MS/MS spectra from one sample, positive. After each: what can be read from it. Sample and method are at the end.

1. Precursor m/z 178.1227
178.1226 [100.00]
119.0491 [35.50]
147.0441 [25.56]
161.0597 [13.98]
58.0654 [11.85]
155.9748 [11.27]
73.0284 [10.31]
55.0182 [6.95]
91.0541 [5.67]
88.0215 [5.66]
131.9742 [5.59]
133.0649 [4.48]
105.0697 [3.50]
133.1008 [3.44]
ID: Ion formula C11H16NO+; adduct and structure open. Elutes at 65 s.

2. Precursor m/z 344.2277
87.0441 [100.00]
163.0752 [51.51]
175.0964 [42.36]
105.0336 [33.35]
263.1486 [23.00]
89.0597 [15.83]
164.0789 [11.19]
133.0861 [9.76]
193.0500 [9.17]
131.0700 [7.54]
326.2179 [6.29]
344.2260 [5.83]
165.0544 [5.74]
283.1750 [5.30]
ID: [M+NH4]+ of C14H30O8, probably heptaethylene glycol, OCCOCCOCCOCCOCCOCCOCCO. Elutes at 54 s.
Fragment ions: m/z 87.0441 C4H7O2+ | m/z 89.0597 C4H9O2+ (piece *CCOCCO) | m/z 105.0336 C7H5O+ | m/z 131.0700 C6H11O3+ | m/z 133.0861 C6H13O3+ (piece *CCOCCOCCO) | m/z 163.0752 C10H11O2+ | m/z 165.0544 C9H9O3+ | m/z 175.0964 C8H15O4+ | m/z 263.1486 C12H23O6+ loss of C2H11NO2 | m/z 283.1750 C12H27O7+ (piece *OCCOCCOCCOCCOCCOCCO) | m/z 326.2179 C14H32NO7+ loss of H2O | m/z 344.2260 C14H34NO8+ precursor
Possible structures for C14H30O8 [M+NH4]+ (probability): heptaethylene glycol, OCCOCCOCCOCCOCCOCCOCCO 0.77 | none of these 0.23

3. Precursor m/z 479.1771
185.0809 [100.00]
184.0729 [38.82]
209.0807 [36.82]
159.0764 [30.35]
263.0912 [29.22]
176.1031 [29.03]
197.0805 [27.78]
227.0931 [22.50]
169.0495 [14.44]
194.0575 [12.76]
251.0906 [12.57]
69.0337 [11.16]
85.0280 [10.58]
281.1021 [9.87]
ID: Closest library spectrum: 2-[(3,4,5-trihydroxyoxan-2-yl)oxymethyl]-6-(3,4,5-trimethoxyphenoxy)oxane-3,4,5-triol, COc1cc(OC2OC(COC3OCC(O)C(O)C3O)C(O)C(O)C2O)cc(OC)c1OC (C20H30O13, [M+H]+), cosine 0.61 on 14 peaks; too weak to name it. Candidate ion formulas, none certain: C21H27N4O9+, score 0.23. Fragments with one fitting formula: 169.0495 C8H9O4+, 159.0764 C6H11N2O3+, 85.0280 C4H5O2+, 69.0337 C4H5O+. Elutes at 58 s.

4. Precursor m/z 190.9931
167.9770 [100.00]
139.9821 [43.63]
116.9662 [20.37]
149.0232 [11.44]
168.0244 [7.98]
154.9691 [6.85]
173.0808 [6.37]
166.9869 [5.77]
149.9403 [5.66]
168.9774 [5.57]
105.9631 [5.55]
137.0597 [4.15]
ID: Likely inorganic or metal-containing ion. Elutes at 64 s.

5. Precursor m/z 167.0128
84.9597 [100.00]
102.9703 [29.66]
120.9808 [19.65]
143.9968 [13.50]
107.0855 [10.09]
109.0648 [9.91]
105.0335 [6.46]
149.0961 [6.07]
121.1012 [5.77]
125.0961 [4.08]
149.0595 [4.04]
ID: Likely inorganic or metal-containing ion. Elutes at 68 s.

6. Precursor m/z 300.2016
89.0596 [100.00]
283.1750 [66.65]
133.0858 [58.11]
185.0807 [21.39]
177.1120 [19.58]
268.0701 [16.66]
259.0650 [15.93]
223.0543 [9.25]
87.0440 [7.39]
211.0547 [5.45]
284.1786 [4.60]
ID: [M+NH4]+ of C12H26O7; best candidate, uncertain: Hexaethylene glycol, OCCOCCOCCOCCOCCOCCO. Elutes at 59 s.
Fragment ions: m/z 87.0440 C4H7O2+ | m/z 89.0596 C4H9O2+ | m/z 133.0858 C6H13O3+ | m/z 283.1750 C12H27O7+ loss of NH3
Possible structures for C12H26O7 [M+NH4]+ (probability): Hexaethylene glycol, OCCOCCOCCOCCOCCOCCO 0.65 | none of these 0.35

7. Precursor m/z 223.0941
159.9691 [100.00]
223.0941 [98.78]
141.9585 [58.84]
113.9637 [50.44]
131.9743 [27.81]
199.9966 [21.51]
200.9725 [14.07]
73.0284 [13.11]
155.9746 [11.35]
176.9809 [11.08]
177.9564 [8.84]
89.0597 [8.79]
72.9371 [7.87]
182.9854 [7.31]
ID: Best ion formula, uncertain: C10H16NaO4+. This ion alone may not settle the call. Some main peaks are unassigned, so the spectrum may be mixed. Elutes at 67 s.

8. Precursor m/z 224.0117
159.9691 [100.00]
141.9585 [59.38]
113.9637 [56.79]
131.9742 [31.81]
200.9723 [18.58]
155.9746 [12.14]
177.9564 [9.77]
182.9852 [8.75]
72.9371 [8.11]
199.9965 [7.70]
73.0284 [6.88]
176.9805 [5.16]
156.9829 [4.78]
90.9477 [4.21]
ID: Likely inorganic or metal-containing ion. Elutes at 66 s.

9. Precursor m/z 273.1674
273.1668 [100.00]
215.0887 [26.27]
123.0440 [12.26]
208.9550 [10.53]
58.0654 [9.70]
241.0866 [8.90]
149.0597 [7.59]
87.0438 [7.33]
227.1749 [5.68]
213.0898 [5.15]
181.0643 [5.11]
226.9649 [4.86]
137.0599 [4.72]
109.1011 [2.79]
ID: Fragments with one fitting formula: 109.1011 C8H13+, 58.0654 C3H8N+. Elutes at 62 s.

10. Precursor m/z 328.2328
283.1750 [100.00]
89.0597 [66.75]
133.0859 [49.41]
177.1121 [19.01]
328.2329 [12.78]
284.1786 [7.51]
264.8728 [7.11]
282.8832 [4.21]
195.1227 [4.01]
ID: [M+NH4]+ of C14H30O7; best candidate, uncertain: CCOCCOCCOCCOCCOCCOCCO. Likely class: Organooxygen compounds. Elutes at 70 s.
Fragment ions: m/z 89.0597 C4H9O2+ | m/z 133.0859 C6H13O3+ | m/z 177.1121 C8H17O4+ | m/z 195.1227 C8H19O5+ | m/z 283.1750 C12H27O7+ loss of C2H7N | m/z 328.2329 C14H34NO7+ precursor
Possible structures for C14H30O7 [M+NH4]+ (probability): CCOCCOCCOCCOCCOCCOCCO 0.62 | none of these 0.38

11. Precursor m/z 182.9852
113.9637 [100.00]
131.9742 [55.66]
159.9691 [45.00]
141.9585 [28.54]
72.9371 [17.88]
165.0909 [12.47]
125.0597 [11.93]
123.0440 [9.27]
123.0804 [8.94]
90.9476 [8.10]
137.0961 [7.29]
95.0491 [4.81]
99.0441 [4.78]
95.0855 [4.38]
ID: Reads as iron adduct ion (FeC5H7N2O2+). This scan alone may not settle the call. Elutes at 68 s.

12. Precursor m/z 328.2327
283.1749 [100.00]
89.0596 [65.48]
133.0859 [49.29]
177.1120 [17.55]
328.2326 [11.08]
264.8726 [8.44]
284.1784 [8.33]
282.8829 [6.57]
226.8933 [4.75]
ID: [M+NH4]+ of C14H30O7; best candidate, uncertain: CCOCCOCCOCCOCCOCCOCCO. Elutes at 60 s.
Fragment ions: m/z 89.0596 C4H9O2+ | m/z 133.0859 C6H13O3+ | m/z 177.1120 C8H17O4+ | m/z 283.1749 C12H27O7+ loss of C2H7N | m/z 328.2326 C14H34NO7+ precursor
Possible structures for C14H30O7 [M+NH4]+ (probability): CCOCCOCCOCCOCCOCCOCCO 0.62 | none of these 0.38

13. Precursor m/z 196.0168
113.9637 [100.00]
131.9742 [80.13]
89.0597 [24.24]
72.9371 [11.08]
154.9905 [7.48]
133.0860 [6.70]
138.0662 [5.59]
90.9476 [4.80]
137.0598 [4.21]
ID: Reads as iron adduct ion (FeC6H10N3O+). Elutes at 70 s.

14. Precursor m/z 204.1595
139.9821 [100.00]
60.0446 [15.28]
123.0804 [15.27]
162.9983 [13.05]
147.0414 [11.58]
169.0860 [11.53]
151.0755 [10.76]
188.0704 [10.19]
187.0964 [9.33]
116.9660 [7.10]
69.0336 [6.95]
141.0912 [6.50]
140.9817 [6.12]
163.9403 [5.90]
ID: Best ion formula, uncertain: C10H22NO3+. This scan alone may not settle the call. Some main peaks are unassigned, so the spectrum may be mixed. Elutes at 57 s.

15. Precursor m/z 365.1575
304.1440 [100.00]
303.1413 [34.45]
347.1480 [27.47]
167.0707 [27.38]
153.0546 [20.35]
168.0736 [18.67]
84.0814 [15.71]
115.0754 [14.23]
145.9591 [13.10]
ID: Mass differences fit H2O to 347.1480. Fragments with one fitting formula: 167.0707 C9H11O3+, 153.0546 C8H9O3+, 115.0754 C6H11O2+. Elutes at 67 s.

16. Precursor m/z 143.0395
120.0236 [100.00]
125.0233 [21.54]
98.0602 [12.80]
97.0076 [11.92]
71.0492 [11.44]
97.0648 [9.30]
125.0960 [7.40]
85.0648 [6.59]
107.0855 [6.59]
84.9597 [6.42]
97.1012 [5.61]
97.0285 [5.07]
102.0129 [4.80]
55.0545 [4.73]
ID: Fragments with one fitting formula: 98.0602 C5H8NO+, 97.0648 C6H9O+, 71.0492 C4H7O+. Elutes at 63 s.

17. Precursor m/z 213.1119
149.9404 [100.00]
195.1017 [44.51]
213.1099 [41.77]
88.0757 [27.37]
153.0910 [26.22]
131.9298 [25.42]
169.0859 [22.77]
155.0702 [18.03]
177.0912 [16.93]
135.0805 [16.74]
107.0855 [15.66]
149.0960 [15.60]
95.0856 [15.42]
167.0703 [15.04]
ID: C11H17O4+; most likely C11H16O4 as [M+H]+. No structure assigned. Elutes at 68 s.
Fragment ions: m/z 95.0856 C7H11+ | m/z 107.0855 C8H11+ | m/z 135.0805 C9H11O+ loss of C2H6O3 | m/z 149.0960 C10H13O+ loss of CH2O2 + H2O | m/z 153.0910 C9H13O2+ loss of C2H4O2 | m/z 155.0702 C8H11O3+ loss of C3H6O | m/z 167.0703 C9H11O3+ loss of C2H6O | m/z 169.0859 C9H13O3+ loss of C2H4O | m/z 177.0912 C11H13O2+ loss of 2 H2O | m/z 195.1017 C11H15O3+ loss of H2O | m/z 213.1099 C11H17O4+ precursor

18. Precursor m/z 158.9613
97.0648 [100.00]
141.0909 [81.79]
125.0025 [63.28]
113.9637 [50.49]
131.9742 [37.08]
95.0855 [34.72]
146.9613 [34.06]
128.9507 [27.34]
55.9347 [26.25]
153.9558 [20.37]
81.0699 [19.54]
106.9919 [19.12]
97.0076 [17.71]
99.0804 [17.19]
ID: Reads as iron adduct ion (FeC3H5NO3+). Elutes at 54 s.

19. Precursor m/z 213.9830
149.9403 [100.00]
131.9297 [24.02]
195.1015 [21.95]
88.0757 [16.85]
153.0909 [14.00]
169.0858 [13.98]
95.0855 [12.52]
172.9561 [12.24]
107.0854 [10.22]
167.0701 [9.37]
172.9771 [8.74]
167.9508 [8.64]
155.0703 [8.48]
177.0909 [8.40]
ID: No annotation. Elutes at 68 s.

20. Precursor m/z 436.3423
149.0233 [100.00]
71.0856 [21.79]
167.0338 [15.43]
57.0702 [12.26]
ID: C26H46NO4+; most likely C26H42O4 as [M+NH4]+. No structure assigned. Elutes at 63 s.
Fragment ions: m/z 57.0702 C4H9+ | m/z 71.0856 C5H11+ | m/z 149.0233 C8H5O3+ | m/z 167.0338 C8H7O4+
Possible structures for C26H42O4 [M+NH4]+ (probability): Dinonyl phthalate, CCCCCCCCCOC(=O)c1ccccc1C(=O)OCCCCCCCCC 0.11 | Octyl decyl phthalate, CCCCCCCCCCOC(=O)c1ccccc1C(=O)OCCCCCCCC 0.05 | 1-O-heptyl 2-O-undecyl benzene-1,2-dicarboxylate, CCCCCCCCCCCOC(=O)c1ccccc1C(=O)OCCCCCCC 0.04 | bis(2-ethylheptyl) benzene-1,2-dicarboxylate, CCCCCC(CC)COC(=O)c1ccccc1C(=O)OCC(CC)CCCCC 0.03 | none of these 0.77

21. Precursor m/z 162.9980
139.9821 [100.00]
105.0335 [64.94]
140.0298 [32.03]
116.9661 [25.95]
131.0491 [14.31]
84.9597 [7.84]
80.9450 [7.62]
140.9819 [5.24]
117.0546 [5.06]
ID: Likely inorganic or metal-containing ion. This scan alone may not settle the call. Elutes at 62 s.

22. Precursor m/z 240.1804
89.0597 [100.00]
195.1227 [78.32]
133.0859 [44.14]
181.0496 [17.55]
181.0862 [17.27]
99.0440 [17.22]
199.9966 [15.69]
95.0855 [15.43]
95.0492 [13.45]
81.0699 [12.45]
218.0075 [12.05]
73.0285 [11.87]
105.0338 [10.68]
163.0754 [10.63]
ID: C10H26NO5+; most likely C10H22O5 as [M+NH4]+. No structure assigned. This scan alone may not settle the call. Elutes at 72 s.
Fragment ions: m/z 73.0285 C3H5O2+ | m/z 81.0699 C6H9+ | m/z 89.0597 C4H9O2+ | m/z 95.0492 C6H7O+ | m/z 95.0855 C7H11+ | m/z 99.0440 C5H7O2+ | m/z 195.1227 C8H19O5+ loss of C2H7N

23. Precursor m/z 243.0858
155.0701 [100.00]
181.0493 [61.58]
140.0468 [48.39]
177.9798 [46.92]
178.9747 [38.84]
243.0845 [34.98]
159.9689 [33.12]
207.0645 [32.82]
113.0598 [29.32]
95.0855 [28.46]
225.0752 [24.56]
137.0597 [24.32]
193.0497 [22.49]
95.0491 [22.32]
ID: [M+H]+ of C11H14O6; best candidate, uncertain: 2,3-dihydroxy-1-(4-hydroxy-3,5-dimethoxyphenyl)propan-1-one, COc1cc(C(=O)C(O)CO)cc(OC)c1O. Elutes at 61 s.
Fragment ions: m/z 95.0491 C6H7O+ | m/z 95.0855 C7H11+ | m/z 113.0598 C6H9O2+ | m/z 137.0597 C8H9O2+ | m/z 140.0468 C7H8O3+• | m/z 155.0701 C8H11O3+ loss of C3H4O3 | m/z 181.0493 C9H9O4+ loss of C2H6O2 | m/z 193.0497 C10H9O4+ loss of CH6O2 | m/z 207.0645 C11H11O4+ loss of 2 H2O | m/z 225.0752 C11H13O5+ loss of H2O | m/z 243.0845 C11H15O6+ precursor
Possible structures for C11H14O6 [M+H]+ (probability): 2,3-dihydroxy-1-(4-hydroxy-3,5-dimethoxyphenyl)propan-1-one, COc1cc(C(=O)C(O)CO)cc(OC)c1O 0.54 | methyl 2-hydroxy-2-(4-hydroxy-3,5-dimethoxyphenyl)acetate, COC(=O)C(O)c1cc(OC)c(O)c(OC)c1 0.03 | none of these 0.43

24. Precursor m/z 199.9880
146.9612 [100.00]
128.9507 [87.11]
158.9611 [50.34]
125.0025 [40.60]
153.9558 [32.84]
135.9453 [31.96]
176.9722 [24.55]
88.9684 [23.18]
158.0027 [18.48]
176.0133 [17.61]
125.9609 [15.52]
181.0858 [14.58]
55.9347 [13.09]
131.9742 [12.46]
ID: Reads as iron adduct ion (FeC5H8N2O3+). Elutes at 73 s.

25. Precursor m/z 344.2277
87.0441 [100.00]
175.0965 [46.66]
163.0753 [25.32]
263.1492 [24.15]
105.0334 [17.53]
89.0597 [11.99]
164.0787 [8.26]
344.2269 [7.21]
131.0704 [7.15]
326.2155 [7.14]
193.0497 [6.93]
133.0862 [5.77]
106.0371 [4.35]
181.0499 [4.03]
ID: [M+NH4]+ of C14H30O8, probably heptaethylene glycol, OCCOCCOCCOCCOCCOCCOCCO. Elutes at 65 s.
Fragment ions: m/z 87.0441 C4H7O2+ | m/z 89.0597 C4H9O2+ (piece *CCOCCO) | m/z 105.0334 C7H5O+ | m/z 131.0704 C6H11O3+ | m/z 133.0862 C6H13O3+ (piece *CCOCCOCCO) | m/z 163.0753 C10H11O2+ | m/z 175.0965 C8H15O4+ | m/z 263.1492 C12H23O6+ loss of C2H11NO2 | m/z 344.2269 C14H34NO8+ precursor
Possible structures for C14H30O8 [M+NH4]+ (probability): heptaethylene glycol, OCCOCCOCCOCCOCCOCCOCCO 0.77 | none of these 0.23

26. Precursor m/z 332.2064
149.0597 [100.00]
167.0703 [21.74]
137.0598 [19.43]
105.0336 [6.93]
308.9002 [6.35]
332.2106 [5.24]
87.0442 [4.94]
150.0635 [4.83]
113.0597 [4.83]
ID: C16H30NO6+; most likely C16H26O6 as [M+NH4]+. No structure assigned. This scan alone may not settle the call. Elutes at 69 s.
Fragment ions: m/z 87.0442 C4H7O2+ | m/z 105.0336 C7H5O+ | m/z 113.0597 C6H9O2+ | m/z 137.0598 C8H9O2+ | m/z 149.0597 C9H9O2+ | m/z 167.0703 C9H11O3+ | m/z 332.2106 C16H30NO6+ precursor

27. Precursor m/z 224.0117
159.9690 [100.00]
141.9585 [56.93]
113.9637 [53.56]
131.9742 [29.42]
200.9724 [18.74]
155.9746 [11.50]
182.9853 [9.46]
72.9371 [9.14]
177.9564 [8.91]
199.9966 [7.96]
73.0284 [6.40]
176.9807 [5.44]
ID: Likely inorganic or metal-containing ion. Elutes at 56 s.

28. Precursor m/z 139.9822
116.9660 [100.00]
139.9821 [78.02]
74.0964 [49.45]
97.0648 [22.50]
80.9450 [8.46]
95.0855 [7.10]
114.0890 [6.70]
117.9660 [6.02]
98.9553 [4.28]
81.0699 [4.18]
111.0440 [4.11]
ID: Unknown. Elutes at 66 s.

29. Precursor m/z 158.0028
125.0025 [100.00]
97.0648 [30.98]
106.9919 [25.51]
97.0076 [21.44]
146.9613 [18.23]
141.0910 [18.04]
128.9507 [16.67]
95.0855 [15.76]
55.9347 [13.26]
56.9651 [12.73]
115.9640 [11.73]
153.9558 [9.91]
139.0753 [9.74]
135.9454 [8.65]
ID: Unassigned. Elutes at 65 s.

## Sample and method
Source given for the study: built environment
Acquired on: Q Exactive
Run details: setting: research building; surface location: ancient_lab_1055A_doorhandle; extract: 50% ethanol; method: C18 positive ESI Q Exactive Plus; material: metal surface swab
Dataset: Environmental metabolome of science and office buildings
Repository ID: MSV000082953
